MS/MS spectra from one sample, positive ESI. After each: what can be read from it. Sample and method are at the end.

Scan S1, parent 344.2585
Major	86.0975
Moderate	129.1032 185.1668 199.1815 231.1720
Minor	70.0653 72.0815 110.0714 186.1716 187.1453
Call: Ion formula probably C22H34NO2+. The call may need more than this one scan. It comes off at 3.0 min.

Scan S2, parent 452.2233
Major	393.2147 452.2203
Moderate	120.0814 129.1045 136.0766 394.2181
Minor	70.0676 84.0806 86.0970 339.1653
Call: Fragments with one fitting formula: 86.0970 C5H12N+, 84.0806 C5H10N+. No formula scored well. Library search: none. It comes off at 3.0 min.

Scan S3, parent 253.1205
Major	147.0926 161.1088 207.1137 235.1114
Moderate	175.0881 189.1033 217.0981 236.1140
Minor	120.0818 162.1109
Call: Losses from the precursor: 2 H2O to 217.0981, CH2O2 to 207.1137, CH2O2 + H2O to 189.1033. No formula scored well. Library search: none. It comes off at 3.0 min.

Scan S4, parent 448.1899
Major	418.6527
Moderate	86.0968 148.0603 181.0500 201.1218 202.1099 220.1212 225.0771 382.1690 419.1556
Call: Fragments with one fitting formula: 148.0603 C5H10NO4+, 86.0968 C5H12N+. Possible markers: 86.0968 (leucine or isoleucine immonium). No formula scored well. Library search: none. It comes off at 2.6 min.

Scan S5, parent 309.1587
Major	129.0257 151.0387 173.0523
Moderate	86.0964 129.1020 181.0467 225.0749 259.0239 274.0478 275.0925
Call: Fragments with one fitting formula: 129.1020 C6H13N2O+, 86.0964 C5H12N+. Possible markers: 86.0964 (leucine or isoleucine immonium). No formula scored well. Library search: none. It comes off at 2.8 min.

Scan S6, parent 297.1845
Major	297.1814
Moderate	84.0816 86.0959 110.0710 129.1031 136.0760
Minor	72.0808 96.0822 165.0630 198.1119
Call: Fragments with one fitting formula: 110.0710 C5H8N3+, 86.0959 C5H12N+, 72.0808 C4H10N+. Possible markers: 110.0710 (histidine immonium), 86.0959 (leucine or isoleucine immonium). No formula scored well. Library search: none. It comes off at 2.7 min.

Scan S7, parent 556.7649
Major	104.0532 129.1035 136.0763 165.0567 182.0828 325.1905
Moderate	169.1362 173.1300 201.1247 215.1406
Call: No formula scored well. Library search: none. It comes off at 3.0 min.

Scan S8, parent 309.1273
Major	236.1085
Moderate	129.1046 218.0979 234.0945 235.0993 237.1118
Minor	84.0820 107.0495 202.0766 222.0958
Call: Losses from the precursor: C2H5NO2 to 234.0945. Fragments with one fitting formula: 107.0495 C7H7O+. No formula scored well. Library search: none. It comes off at 3.1 min.

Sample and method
Organism: Homo sapiens
Acquired on: maXis
Preparation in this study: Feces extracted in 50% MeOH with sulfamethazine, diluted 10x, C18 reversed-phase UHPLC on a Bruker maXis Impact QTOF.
Sample metadata: method: C18 RP-UHPLC, Bruker maXis Impact; material: feces; extract: 50% methanol; clinical group: HIV infection with opioid and methamphetamine addiction; treatment: with buffer
Dataset: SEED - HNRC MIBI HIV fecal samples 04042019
Tags: CMI, SEED, HIV, fecal, Human
